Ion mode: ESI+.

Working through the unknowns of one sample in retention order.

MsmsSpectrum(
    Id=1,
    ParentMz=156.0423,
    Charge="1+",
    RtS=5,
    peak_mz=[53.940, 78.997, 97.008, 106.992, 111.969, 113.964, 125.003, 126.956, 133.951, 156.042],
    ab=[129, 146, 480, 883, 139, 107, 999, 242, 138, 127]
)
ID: Not annotated.

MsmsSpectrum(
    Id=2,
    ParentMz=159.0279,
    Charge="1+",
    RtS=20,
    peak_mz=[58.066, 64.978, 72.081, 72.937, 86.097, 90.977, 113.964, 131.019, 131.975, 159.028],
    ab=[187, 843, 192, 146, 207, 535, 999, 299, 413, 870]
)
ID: Best ion formula, uncertain: C5H4N4NaO+. This ion alone may not settle the call. Much of the strong signal is not assigned to this ion.

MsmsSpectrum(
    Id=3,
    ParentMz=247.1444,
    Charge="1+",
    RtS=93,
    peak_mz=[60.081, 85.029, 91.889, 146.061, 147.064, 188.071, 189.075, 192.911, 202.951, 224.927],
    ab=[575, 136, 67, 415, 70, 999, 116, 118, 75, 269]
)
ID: Best ion formula, uncertain: C14H19N2O2+. This ion alone may not settle the call.
Peak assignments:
m/z 60.081 C3H10N+ (C11H9NO2 lost)
m/z 85.029 C4H5O2+ (C10H14N2 lost)
m/z 146.061 C9H8NO+ (C5H11NO lost)
m/z 188.071 C11H10NO2+ (C3H9N lost)

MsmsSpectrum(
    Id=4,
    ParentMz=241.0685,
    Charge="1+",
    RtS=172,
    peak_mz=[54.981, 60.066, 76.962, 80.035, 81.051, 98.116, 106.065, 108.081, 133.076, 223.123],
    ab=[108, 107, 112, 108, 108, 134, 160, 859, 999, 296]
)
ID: Composition C9H14NaO6+; not identified further. This ion alone may not settle the call.
